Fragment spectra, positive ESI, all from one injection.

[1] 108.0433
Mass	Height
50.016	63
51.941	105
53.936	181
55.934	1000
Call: Ion formula probably C6H6NO+. This scan alone may not settle the call. Much of the strong signal is not assigned to this ion. Eluted at 0.4 min.

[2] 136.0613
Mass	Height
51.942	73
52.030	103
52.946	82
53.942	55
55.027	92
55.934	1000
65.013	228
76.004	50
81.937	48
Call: Ion formula probably C5H6N5+. Much of the strong signal is not assigned to this ion. Eluted at 0.4 min.

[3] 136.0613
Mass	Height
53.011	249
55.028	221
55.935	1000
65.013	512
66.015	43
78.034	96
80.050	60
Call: The ion is C5H6N5+. This scan alone may not settle the call. Much of the strong signal is not assigned to this ion. Eluted at 0.4 min.

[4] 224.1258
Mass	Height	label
51.024	344	C4H3+
56.942	74
65.037	820	C5H5+
77.038	1000	C6H5+
91.056	130
126.045	299
Call: Ion formula probably C12H18NO3+. This scan alone may not settle the call. Eluted at 0.3 min.

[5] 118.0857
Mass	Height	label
50.015	260
51.022	117	C4H3+ (CH9NO2 lost)
55.933	240
56.007	55
56.046	83
57.055	114
58.065	1000	C3H8N+ (C2H4O2 lost)
Call: Ion formula probably C5H12NO2+. Eluted at 0.3 min.

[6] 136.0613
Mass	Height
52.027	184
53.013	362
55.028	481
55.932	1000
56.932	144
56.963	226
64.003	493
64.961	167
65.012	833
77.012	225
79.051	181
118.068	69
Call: The ion is C5H6N5+. This scan alone may not settle the call. Much of the strong signal is not assigned to this ion. Eluted at 0.4 min.

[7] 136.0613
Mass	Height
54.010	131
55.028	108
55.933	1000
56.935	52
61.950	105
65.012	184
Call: Ion formula probably C5H6N5+. Much of the strong signal is not assigned to this ion. Eluted at 0.4 min.

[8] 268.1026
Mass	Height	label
55.016	198
55.028	153	C2H3N2+
57.034	141	C3H5O+
60.041	62
67.029	447	C3H3N2+
68.031	181
69.033	136
71.013	161	C3H3O2+
81.034	84	C5H5O+
92.023	959	C4H2N3+
93.023	281
94.039	158	C4H4N3+
105.065	88	C3H9N2O2+
119.034	1000
120.032	154
136.060	223
Call: Likely Adenosine, Nc1ncnc2c1ncn2C1OC(CO)C(O)C1O (C10H13N5O4, [M+H]+). Eluted at 0.4 min.
Chance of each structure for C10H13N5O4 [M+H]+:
- Adenosine, Nc1ncnc2c1ncn2C1OC(CO)C(O)C1O: 0.77
- other: 0.23

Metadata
Species: Antarctic bacteria
MS platform: Agilent QTOF
This injection: medium: ISP4
Dataset: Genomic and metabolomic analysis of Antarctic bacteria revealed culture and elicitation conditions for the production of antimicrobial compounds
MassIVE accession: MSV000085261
